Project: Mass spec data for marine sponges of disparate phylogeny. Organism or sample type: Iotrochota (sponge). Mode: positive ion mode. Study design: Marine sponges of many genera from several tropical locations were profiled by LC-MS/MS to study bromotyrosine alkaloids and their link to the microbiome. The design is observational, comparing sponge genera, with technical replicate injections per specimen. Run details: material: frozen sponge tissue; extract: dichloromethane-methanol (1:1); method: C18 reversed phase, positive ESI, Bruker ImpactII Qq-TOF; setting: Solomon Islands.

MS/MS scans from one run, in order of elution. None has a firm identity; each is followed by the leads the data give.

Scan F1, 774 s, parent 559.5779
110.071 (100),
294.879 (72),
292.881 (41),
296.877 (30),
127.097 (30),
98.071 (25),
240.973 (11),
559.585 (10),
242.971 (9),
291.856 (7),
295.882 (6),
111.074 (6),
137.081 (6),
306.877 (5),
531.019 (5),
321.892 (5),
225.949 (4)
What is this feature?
Reads as inorganic or metal-containing ion. Estimated probability 0.80.

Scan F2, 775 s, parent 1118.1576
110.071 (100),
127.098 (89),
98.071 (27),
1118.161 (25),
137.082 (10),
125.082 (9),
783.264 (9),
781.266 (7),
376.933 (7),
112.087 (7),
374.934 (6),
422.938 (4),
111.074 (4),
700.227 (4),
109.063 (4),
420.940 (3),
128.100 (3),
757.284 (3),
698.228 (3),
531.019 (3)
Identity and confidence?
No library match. No formula scored well. Small ions: 127.098 C5H11N4+, 125.082 C5H9N4+, 110.071 C5H8N3+. Commonly read as 110.071 (histidine immonium), though other structures fit.

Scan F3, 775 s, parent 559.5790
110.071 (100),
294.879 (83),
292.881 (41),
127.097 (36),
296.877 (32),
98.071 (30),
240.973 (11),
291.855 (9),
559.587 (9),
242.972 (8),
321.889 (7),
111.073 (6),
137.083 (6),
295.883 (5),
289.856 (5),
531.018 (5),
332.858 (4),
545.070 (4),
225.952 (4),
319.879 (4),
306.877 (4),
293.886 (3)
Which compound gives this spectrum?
Reads as inorganic or metal-containing ion. Estimated probability 0.80.

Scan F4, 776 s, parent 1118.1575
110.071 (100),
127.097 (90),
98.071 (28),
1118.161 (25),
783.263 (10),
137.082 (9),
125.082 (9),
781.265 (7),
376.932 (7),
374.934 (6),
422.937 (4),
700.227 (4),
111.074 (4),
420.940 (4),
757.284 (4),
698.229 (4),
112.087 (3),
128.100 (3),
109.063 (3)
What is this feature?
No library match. No formula scored well. Small ions: 127.097 C5H11N4+, 125.082 C5H9N4+, 110.071 C5H8N3+. Commonly read as 110.071 (histidine immonium), though other structures fit.

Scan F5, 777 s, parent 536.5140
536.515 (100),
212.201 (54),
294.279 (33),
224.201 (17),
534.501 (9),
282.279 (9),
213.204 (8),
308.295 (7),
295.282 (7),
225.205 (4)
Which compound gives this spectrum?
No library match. Formula candidates: C33H66N3O2+ (78% of fragment height).

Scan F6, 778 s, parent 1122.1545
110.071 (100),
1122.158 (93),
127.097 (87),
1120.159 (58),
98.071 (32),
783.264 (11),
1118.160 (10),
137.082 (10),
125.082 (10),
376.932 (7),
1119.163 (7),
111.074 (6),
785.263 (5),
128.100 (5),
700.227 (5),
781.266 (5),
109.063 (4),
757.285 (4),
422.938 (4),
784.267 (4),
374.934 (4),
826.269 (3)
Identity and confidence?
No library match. No formula scored well. Small ions: 127.097 C5H11N4+, 125.082 C5H9N4+, 110.071 C5H8N3+. Commonly read as 110.071 (histidine immonium), though other structures fit.

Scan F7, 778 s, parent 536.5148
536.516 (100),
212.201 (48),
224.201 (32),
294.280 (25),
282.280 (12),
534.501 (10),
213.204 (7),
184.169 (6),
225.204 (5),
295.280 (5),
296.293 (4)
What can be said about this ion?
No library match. Formula candidates: C33H66N3O2+ (71% of fragment height).

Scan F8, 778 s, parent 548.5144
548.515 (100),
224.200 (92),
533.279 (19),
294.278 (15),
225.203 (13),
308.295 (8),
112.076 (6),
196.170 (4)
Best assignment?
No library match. Formula candidates: C34H66N3O2+ (72% of fragment height). Small ions: 112.076 C6H10NO+.

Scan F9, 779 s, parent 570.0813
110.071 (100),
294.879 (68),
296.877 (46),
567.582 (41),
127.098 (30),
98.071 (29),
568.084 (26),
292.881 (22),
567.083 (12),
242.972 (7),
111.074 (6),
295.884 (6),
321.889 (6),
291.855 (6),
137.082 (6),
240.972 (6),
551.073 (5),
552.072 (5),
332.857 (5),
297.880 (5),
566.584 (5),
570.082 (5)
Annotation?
Reads as inorganic or metal-containing ion. Estimated probability 0.80.

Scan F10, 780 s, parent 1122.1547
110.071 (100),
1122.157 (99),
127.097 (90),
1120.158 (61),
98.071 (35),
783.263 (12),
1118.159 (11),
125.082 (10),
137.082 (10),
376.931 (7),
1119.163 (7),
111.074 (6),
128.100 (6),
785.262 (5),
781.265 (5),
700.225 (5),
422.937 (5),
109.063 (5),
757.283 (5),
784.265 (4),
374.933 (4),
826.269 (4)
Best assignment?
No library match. No formula scored well. Small ions: 127.097 C5H11N4+, 125.082 C5H9N4+, 110.071 C5H8N3+, 98.071 C4H8N3+. Commonly read as 110.071 (histidine immonium), though other structures fit.

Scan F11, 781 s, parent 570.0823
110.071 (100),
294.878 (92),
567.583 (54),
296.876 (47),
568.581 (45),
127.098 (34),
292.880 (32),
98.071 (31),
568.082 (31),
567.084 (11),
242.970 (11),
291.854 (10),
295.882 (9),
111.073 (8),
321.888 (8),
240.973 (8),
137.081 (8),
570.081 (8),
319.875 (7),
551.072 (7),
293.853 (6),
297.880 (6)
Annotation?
Reads as inorganic or metal-containing ion. Estimated probability 0.80.

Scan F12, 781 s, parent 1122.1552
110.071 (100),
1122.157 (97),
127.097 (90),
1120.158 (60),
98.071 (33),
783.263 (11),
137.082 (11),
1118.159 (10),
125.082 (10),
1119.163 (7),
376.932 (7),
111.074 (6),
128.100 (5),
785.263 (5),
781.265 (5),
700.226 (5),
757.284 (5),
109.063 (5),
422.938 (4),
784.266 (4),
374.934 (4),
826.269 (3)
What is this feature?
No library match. No formula scored well. Small ions: 127.097 C5H11N4+, 125.082 C5H9N4+, 110.071 C5H8N3+, 98.071 C4H8N3+. Commonly read as 110.071 (histidine immonium), though other structures fit.

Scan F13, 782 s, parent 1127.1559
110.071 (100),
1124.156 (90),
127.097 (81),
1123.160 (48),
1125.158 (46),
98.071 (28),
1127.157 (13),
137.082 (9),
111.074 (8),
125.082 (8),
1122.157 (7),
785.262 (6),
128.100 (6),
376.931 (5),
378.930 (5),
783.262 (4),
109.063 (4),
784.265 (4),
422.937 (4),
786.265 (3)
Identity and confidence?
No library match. No formula scored well. Small ions: 127.097 C5H11N4+, 125.082 C5H9N4+, 110.071 C5H8N3+, 98.071 C4H8N3+. Commonly read as 110.071 (histidine immonium), though other structures fit.

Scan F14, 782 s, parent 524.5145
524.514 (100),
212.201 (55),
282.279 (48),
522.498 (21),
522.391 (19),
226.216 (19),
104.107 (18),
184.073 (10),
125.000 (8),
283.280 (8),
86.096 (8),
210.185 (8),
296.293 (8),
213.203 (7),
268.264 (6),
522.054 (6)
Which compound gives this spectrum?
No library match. Formula candidates: C32H66N3O2+ (68% of fragment height). Small ions: 104.107 C5H14NO+, 86.096 C5H12N+. Commonly read as 104.107 (choline), though other structures fit.

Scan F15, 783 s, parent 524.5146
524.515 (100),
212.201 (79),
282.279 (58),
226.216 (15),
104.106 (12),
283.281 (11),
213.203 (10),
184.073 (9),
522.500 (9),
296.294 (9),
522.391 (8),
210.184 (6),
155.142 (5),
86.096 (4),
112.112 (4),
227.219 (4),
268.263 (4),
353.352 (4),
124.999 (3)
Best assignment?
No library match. Formula candidates: C32H66N3O2+ (72% of fragment height). Small ions: 104.106 C5H14NO+. Commonly read as 104.106 (choline), though other structures fit.
